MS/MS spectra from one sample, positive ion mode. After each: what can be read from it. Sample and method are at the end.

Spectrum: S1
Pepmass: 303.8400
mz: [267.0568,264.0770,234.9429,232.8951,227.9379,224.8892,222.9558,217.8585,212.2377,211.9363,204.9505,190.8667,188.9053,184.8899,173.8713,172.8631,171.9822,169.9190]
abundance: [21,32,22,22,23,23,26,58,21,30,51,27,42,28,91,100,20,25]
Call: Likely inorganic or metal-containing ion. (p = 0.65). Elutes at 8.8 min.

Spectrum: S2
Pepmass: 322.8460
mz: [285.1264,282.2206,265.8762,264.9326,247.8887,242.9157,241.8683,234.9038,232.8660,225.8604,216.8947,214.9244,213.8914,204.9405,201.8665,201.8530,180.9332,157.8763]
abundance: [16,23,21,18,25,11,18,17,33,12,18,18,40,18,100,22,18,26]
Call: Likely inorganic or metal-containing ion. (p = 0.65). Elutes at 8.9 min.

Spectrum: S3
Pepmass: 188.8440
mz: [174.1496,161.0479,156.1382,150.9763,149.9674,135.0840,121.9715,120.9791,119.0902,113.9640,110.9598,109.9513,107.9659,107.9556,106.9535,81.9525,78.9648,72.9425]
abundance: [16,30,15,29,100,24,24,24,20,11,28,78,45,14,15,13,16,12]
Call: Likely inorganic or metal-containing ion. (p = 0.65). Elutes at 8.9 min.

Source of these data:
Sample origin: Lecanicillium psalliotae
Mass spectrometer: Xevo TQ MS
Medium: white rice
Strain: H35
Dataset: L psaliote H35 pure compared on three substrates
Tags: Hyperparasite fungi
MassIVE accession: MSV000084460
